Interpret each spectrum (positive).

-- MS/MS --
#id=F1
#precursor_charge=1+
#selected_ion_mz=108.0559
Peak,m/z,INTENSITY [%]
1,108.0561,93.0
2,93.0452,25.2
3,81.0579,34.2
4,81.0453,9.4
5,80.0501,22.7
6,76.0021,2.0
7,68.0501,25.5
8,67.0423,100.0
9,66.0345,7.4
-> Likely formula C5H5N3 ([M+H]+, ion C5H6N3+). Estimated probability 0.78. It comes off at 23.6 min.
Peak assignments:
  66.0345 C4H4N+ loss of CH2N2
  68.0501 C4H6N+ loss of CN2
  81.0453 C4H5N2+ loss of HCN
  108.0561 C5H6N3+ (precursor)

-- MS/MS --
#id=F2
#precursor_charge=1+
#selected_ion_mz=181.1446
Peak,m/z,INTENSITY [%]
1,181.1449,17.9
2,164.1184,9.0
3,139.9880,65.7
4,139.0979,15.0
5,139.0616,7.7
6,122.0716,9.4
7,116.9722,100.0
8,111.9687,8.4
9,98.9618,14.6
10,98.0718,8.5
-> Ion formula C9H17N4+; adduct and structure open. Another ion of the same compound would help confirm this. Some main peaks are unassigned, so the spectrum may be mixed. It comes off at 22.7 min.

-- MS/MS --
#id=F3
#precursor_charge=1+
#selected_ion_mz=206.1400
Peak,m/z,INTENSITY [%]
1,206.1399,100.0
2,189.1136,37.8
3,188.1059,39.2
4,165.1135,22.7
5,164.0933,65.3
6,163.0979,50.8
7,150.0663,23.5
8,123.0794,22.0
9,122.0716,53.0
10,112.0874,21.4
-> Tentative composition C10H16N5+. A better scan would help confirm this. Estimated probability 0.80. It comes off at 23.4 min.
Peak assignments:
  112.0874 C5H10N3+ loss of C5H6N2
  122.0716 C6H8N3+ loss of C4H8N2
  123.0794 C6H9N3+•
  163.0979 C8H11N4+ loss of C2H5N
  164.0933 C7H10N5+ loss of C3H6
  165.1135 C8H13N4+ loss of C2H3N
  188.1059 C10H12N4+•
  189.1136 C10H13N4+ loss of NH3
  206.1399 C10H16N5+ (precursor)

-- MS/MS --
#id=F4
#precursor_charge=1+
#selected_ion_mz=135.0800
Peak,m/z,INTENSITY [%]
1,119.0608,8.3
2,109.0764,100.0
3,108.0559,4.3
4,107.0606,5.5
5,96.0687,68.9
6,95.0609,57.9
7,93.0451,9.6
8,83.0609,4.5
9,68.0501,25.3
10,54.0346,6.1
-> Fragments with one fitting formula: 119.0608 C7H7N2+, 107.0606 C6H7N2+, 95.0609 C5H7N2+, 93.0451 C5H5N2+, 68.0501 C4H6N+. No formula scored well. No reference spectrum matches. It comes off at 23.3 min.

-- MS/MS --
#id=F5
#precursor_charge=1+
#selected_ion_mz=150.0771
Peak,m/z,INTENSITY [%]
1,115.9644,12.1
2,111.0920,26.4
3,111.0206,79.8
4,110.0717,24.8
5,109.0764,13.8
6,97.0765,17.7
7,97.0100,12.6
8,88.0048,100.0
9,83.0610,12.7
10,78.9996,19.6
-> Fragments with one fitting formula: 111.0920 C6H11N2+, 97.0765 C5H9N2+, 83.0610 C4H7N2+. No formula scored well. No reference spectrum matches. It comes off at 22.0 min.

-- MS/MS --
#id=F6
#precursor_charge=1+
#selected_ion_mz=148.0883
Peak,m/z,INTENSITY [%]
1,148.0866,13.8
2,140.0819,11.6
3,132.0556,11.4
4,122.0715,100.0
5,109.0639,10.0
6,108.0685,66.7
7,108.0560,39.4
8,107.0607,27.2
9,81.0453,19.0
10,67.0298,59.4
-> Likely formula C8H9N3 ([M+H]+, ion C8H10N3+). Estimated probability 0.90. It comes off at 20.9 min.
Peak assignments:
  67.0298 C3H3N2+ loss of C5H7N
  81.0453 C4H5N2+ loss of C4H5N
  107.0607 C6H7N2+ loss of C2H3N
  108.0560 C5H6N3+ loss of C3H4
  108.0685 C6H8N2+•
  109.0639 C5H7N3+•
  122.0715 C6H8N3+ loss of C2H2
  132.0556 C7H6N3+ loss of CH4
  148.0866 C8H10N3+ (precursor)

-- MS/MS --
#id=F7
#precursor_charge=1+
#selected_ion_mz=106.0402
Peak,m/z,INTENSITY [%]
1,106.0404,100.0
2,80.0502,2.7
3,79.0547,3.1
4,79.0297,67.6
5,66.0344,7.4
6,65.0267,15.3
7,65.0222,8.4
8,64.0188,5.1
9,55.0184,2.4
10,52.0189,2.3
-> Likely formula C5H3N3 ([M+H]+, ion C5H4N3+). Estimated probability 0.79. It comes off at 20.9 min.
Ranked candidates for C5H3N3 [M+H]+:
  pyridazine-3-carbonitrile, N#Cc1cccnn1 (0.04)
  2-pyrazol-4-ylideneacetonitrile, N#CC=C1C=NN=C1 (0.04)
  pyrrolo[3,4-c]pyrazole, C1=NC=C2C=NN=C12 (0.04)
  not listed (0.88)
Peak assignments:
  64.0188 C4H2N+ loss of CH2N2
  65.0267 C4H3N+•
  66.0344 C4H4N+ loss of CN2
  79.0297 C4H3N2+ loss of HCN
  106.0404 C5H4N3+ (precursor)

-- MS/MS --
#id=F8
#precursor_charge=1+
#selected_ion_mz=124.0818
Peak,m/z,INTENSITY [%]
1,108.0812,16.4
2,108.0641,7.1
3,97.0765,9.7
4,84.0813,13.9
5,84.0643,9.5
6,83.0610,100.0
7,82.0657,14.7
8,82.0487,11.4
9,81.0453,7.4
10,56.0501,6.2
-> No formula scored well. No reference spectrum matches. It comes off at 23.6 min.

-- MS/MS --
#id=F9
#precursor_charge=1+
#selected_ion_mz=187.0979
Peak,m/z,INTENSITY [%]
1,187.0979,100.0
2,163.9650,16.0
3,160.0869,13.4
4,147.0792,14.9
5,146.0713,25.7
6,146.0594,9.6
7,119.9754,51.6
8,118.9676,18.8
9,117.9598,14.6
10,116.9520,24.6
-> Tentative composition C10H11N4+. It comes off at 23.6 min.

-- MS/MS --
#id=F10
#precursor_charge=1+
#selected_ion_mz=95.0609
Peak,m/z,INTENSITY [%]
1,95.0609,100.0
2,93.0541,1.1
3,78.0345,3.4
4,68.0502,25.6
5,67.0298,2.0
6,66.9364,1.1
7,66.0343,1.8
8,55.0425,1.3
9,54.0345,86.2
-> Precursor loses HCN to 68.0502. Fragments with one fitting formula: 68.0502 C4H6N+, 54.0345 C3H4N+. No formula scored well. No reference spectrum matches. It comes off at 22.8 min.

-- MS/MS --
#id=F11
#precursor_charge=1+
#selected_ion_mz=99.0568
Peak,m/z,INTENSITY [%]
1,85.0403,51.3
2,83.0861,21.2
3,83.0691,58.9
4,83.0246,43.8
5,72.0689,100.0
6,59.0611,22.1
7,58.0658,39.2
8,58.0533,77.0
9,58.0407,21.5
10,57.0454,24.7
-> Precursor loses C2H2O to 57.0454. Fragments with one fitting formula: 85.0403 C3H5N2O+, 83.0246 C3H3N2O+, 59.0611 C2H7N2+, 57.0454 C2H5N2+. No formula scored well. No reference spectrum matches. It comes off at 22.3 min.

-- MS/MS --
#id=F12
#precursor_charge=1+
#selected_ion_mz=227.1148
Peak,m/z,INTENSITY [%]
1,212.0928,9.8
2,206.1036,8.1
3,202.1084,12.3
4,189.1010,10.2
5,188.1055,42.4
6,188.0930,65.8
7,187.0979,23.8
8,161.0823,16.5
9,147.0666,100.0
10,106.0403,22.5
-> Fragments with one fitting formula: 161.0823 C8H9N4+, 106.0403 C5H4N3+. No formula scored well. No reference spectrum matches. It comes off at 21.5 min.

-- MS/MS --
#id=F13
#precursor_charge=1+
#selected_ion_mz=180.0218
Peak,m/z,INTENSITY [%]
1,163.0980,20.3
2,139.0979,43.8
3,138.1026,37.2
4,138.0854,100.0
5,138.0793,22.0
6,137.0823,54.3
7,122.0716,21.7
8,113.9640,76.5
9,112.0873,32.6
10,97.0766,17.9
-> No formula scored well. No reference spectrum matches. It comes off at 22.8 min.

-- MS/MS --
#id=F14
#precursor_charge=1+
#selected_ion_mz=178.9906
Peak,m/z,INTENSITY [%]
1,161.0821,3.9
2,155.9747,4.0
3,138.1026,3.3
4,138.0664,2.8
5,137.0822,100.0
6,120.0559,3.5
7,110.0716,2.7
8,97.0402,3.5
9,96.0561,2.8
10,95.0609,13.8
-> No formula scored well. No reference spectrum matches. It comes off at 21.9 min.

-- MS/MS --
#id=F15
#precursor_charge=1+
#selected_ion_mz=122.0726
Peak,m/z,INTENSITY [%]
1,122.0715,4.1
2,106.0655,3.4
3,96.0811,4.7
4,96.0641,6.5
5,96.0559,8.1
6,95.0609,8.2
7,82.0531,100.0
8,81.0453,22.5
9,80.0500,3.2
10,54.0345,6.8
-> Likely formula C6H7N3 ([M+H]+, ion C6H8N3+). Estimated probability 0.86. It comes off at 21.0 min.
Peak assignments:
  54.0345 C3H4N+ loss of C3H4N2
  81.0453 C4H5N2+ loss of C2H3N
  95.0609 C5H7N2+ loss of HCN
  96.0559 C4H6N3+ loss of C2H2
  122.0715 C6H8N3+ (precursor)

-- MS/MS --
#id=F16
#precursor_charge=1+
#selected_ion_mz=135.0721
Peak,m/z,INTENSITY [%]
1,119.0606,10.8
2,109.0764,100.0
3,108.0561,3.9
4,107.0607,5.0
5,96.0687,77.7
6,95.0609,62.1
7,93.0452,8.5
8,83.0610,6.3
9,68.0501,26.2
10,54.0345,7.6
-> No formula scored well. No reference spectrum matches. It comes off at 23.5 min.

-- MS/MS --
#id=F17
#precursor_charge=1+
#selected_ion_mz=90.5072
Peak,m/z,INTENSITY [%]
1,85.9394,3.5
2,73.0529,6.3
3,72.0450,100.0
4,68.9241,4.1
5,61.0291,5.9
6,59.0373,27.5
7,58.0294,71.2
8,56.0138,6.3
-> No formula scored well. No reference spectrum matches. It comes off at 22.4 min.

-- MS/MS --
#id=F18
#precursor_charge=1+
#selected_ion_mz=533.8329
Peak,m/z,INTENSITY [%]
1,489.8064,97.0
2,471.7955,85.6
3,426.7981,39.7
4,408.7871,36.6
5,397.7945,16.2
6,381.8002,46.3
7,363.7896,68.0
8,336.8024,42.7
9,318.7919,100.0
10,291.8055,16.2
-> Reads as inorganic or metal-containing ion. Estimated probability 0.80. It comes off at 22.5 min.

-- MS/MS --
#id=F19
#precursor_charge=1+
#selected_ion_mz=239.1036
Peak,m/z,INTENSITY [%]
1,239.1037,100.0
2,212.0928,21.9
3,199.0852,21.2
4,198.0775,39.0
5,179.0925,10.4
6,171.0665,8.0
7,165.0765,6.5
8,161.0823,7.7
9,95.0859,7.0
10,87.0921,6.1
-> Precursor loses HCN to 212.0928. Fragments with one fitting formula: 161.0823 C8H9N4+, 95.0859 C7H11+, 87.0921 C4H11N2+. No formula scored well. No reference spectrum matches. It comes off at 21.5 min.

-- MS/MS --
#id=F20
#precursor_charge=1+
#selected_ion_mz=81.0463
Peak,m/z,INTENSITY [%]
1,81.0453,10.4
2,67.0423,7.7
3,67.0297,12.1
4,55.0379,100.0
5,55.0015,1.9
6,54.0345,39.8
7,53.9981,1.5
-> Likely formula C4H4N2 ([M+H]+, ion C4H5N2+). Some main peaks are unassigned, so the spectrum may be mixed. It comes off at 22.6 min.

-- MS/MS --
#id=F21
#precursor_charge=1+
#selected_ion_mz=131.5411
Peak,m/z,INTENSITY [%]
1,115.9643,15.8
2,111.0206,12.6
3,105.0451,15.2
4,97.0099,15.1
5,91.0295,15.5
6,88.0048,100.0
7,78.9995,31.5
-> No formula scored well. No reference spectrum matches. It comes off at 23.3 min.

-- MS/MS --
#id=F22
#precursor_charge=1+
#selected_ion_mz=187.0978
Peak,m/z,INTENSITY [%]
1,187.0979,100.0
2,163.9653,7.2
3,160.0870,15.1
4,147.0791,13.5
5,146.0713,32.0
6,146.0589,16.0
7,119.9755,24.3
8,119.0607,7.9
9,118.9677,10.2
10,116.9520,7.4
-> Tentative composition C10H11N4+. Estimated probability 0.79. It comes off at 20.9 min.
Peak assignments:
  119.0607 C7H7N2+ loss of C3H4N2
  146.0589 C7H6N4+•
  146.0713 C8H8N3+ loss of C2H3N
  147.0791 C8H9N3+•
  160.0870 C9H10N3+ loss of HCN
  187.0979 C10H11N4+ (precursor)

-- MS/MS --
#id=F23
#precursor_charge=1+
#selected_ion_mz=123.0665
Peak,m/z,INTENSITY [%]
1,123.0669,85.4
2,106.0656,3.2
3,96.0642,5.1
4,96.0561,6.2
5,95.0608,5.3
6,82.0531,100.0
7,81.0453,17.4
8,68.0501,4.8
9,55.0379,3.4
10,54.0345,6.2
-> Tentative formulas, best first: C5H7N4+ (55% of fragment height). The first would be C5H6N4 as [M+H]+. Under C5H7N4+: peaks explained: 96.0561 C4H6N3+, 81.0453 C4H5N2+, 68.0501 C4H6N+, 54.0345 C3H4N+. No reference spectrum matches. It comes off at 21.7 min.

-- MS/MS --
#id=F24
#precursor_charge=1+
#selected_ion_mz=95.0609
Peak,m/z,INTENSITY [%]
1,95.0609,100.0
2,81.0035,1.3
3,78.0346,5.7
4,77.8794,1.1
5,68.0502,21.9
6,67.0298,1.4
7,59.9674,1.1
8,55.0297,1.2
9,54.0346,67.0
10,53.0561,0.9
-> Precursor loses HCN to 68.0502. Fragments with one fitting formula: 78.0346 C5H4N+, 68.0502 C4H6N+, 54.0346 C3H4N+. No formula scored well. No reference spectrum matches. It comes off at 20.8 min.

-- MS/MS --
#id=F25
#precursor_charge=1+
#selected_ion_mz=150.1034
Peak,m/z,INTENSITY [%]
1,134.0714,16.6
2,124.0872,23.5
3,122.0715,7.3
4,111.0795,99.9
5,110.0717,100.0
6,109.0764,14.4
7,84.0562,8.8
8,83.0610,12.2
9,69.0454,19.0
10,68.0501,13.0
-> Fragments with one fitting formula: 134.0714 C7H8N3+, 124.0872 C6H10N3+, 122.0715 C6H8N3+, 110.0717 C5H8N3+, 109.0764 C6H9N2+, 84.0562 C3H6N3+, 83.0610 C4H7N2+, 69.0454 C3H5N2+, 68.0501 C4H6N+. Possible markers: 110.0717 (histidine immonium). No formula scored well. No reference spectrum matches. It comes off at 23.2 min.

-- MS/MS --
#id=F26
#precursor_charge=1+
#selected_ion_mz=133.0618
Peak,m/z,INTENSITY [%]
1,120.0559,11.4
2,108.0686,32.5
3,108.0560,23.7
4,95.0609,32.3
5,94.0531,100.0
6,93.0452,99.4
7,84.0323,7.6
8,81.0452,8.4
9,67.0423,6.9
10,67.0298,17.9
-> Fragments with one fitting formula: 95.0609 C5H7N2+, 81.0452 C4H5N2+, 67.0298 C3H3N2+. No formula scored well. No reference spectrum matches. It comes off at 20.9 min.

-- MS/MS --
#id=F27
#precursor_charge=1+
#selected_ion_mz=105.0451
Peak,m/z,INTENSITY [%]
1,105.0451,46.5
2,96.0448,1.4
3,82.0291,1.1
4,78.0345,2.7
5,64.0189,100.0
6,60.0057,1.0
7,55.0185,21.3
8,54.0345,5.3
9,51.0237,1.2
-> Tentative composition C6H5N2+. May be an in-source fragment. Estimated probability 0.89. It comes off at 23.1 min.
Peak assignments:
  64.0189 C4H2N+ loss of C2H3N
  105.0451 C6H5N2+ (precursor)

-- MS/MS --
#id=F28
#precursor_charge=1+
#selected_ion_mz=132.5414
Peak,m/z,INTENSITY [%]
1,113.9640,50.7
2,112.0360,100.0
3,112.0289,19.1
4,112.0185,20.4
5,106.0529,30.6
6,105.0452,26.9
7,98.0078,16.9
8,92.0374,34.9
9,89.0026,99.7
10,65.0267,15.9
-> No formula scored well. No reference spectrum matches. It comes off at 22.6 min.

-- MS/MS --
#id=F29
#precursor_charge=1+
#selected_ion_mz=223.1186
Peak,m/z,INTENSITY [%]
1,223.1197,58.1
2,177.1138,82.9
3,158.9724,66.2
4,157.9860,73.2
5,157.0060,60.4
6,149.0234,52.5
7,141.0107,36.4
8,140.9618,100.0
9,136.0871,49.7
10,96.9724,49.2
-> Precursor loses CH2O2 to 177.1138. Fragments with one fitting formula: 136.0871 C7H10N3+. No formula scored well. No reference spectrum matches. It comes off at 23.5 min.

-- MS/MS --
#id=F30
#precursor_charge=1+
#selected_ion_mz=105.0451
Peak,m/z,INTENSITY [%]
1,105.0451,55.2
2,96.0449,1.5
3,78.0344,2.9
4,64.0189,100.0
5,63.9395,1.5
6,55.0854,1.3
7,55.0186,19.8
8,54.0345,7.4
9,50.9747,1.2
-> Tentative composition C6H5N2+. May be an in-source fragment. Estimated probability 0.82. It comes off at 21.6 min.
Peak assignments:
  64.0189 C4H2N+ loss of C2H3N
  105.0451 C6H5N2+ (precursor)

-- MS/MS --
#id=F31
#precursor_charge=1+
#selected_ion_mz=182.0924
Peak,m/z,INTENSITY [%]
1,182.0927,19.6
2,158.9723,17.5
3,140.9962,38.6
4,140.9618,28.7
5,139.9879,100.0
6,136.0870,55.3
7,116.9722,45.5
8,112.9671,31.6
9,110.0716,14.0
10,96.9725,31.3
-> Tentative composition C8H12N3O2+. This spectrum alone may not be enough to confirm it. Some main peaks are unassigned, so the spectrum may be mixed. It comes off at 23.1 min.

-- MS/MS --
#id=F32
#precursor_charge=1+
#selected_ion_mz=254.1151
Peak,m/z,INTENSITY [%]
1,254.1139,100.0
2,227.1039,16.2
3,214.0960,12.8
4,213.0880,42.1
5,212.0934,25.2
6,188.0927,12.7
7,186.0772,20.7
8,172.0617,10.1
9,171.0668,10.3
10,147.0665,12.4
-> Precursor loses HCN to 227.1039. Fragments with one fitting formula: 171.0668 C9H7N4+, 147.0665 C7H7N4+. No formula scored well. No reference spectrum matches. It comes off at 23.5 min.

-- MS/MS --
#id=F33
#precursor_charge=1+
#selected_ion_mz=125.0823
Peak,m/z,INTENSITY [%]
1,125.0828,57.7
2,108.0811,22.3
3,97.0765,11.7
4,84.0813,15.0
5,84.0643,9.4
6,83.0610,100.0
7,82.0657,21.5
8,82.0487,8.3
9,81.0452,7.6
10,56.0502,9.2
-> Tentative formulas, best first: C5H9N4+ (57% of fragment height). The first would be C5H8N4 as [M+H]+. Under C5H9N4+: fragment formulas: 83.0610 C4H7N2+, 81.0452 C4H5N2+, 56.0502 C3H6N+. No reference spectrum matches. It comes off at 23.3 min.

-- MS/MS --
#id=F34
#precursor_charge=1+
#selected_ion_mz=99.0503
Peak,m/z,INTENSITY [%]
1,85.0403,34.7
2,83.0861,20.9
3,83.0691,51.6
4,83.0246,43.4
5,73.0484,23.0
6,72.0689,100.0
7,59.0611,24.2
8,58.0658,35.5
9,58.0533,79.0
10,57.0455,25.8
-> No formula scored well. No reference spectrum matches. It comes off at 21.6 min.

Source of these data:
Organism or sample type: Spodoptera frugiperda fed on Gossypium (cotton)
Acquired on: Q Exactive
Preparation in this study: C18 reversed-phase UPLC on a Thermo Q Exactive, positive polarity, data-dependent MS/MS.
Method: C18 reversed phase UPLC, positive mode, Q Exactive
Material: larval faeces
Title: Massive Cotton pos gutcontent faeces
